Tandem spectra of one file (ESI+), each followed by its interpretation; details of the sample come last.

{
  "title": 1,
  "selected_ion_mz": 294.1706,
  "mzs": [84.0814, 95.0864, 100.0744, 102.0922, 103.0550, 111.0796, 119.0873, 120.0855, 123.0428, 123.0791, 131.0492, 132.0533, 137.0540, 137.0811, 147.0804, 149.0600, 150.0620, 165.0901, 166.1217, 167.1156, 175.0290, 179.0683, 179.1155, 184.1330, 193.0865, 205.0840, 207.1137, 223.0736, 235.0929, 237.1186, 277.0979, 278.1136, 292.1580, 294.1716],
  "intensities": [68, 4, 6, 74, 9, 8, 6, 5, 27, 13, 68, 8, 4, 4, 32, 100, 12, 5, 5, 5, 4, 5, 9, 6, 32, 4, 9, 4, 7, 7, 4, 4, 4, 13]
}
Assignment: Best ion formula, uncertain: C16H24NO4+. This scan alone may not settle the call. Observed at 3.8 min.
Annotated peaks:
  m/z 294.1716 precursor
  m/z 193.0865 C11H13O3+
  m/z 184.1330 C10H18NO2+
  m/z 149.0600 C9H9O2+
  m/z 147.0804 C10H11O+
  m/z 137.0811 C5H13O4+
  m/z 131.0492 C9H7O+
  m/z 103.0550 C8H7+
  m/z 102.0922 C5H12NO+
  m/z 95.0864 C7H11+
  m/z 84.0814 C5H10N+

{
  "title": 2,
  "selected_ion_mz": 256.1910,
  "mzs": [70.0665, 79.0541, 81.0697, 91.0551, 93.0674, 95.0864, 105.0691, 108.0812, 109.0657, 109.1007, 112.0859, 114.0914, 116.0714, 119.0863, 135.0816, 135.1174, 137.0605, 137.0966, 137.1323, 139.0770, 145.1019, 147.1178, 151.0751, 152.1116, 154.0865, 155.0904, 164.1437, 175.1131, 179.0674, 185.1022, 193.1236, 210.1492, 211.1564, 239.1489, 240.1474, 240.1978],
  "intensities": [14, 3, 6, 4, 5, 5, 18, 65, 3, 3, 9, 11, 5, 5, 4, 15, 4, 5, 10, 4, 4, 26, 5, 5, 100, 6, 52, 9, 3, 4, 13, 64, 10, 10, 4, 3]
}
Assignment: Likely formula C14H25NO3 ([M+H]+, ion C14H26NO3+). Observed at 3.5 min.
Annotated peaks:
  m/z 210.1492 C12H20NO2+
  m/z 193.1236 C12H17O2+
  m/z 175.1131 C12H15O+
  m/z 164.1437 C11H18N+
  m/z 154.0865 C8H12NO2+
  m/z 147.1178 C11H15+
  m/z 137.1323 C10H17+
  m/z 137.0966 C9H13O+
  m/z 135.1174 C10H15+
  m/z 119.0863 C9H11+
  m/z 116.0714 C5H10NO2+
  m/z 114.0914 C6H12NO+
  m/z 108.0812 C7H10N+
  m/z 95.0864 C7H11+
  m/z 81.0697 C6H9+

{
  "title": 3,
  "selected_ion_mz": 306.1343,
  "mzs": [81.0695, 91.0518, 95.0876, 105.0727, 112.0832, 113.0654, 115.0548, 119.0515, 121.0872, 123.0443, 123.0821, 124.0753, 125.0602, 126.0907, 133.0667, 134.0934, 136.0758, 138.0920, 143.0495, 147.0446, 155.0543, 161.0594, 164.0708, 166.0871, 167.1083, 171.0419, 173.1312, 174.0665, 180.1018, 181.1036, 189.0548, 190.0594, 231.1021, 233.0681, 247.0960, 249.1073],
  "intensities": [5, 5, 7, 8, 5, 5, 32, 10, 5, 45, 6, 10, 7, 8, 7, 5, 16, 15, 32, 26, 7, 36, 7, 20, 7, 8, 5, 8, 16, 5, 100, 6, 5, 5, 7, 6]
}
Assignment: Best ion formula, uncertain: C16H20NO5+. Observed at 4.0 min.
Annotated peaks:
  m/z 247.0960 C14H15O4+
  m/z 231.1021 C14H15O3+
  m/z 189.0548 C11H9O3+
  m/z 180.1018 C10H14NO2+
  m/z 166.0871 C9H12NO2+
  m/z 164.0708 C9H10NO2+
  m/z 161.0594 C10H9O2+
  m/z 147.0446 C9H7O2+
  m/z 143.0495 C10H7O+
  m/z 138.0920 C8H12NO+
  m/z 136.0758 C8H10NO+
  m/z 125.0602 C7H9O2+
  m/z 124.0753 C7H10NO+
  m/z 121.0872 C5H13O3+
  m/z 115.0548 C9H7+
  m/z 81.0695 C6H9+

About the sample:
Study organism: Homo sapiens
Instrument: maXis
Preparation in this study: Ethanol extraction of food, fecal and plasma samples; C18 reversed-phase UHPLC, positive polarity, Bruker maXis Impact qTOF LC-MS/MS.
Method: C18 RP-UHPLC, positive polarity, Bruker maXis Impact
Extract: ethanol
Dataset: CIAO C18-LC-MS/MS Positive Polarity
Tags: fecal, plasma, food
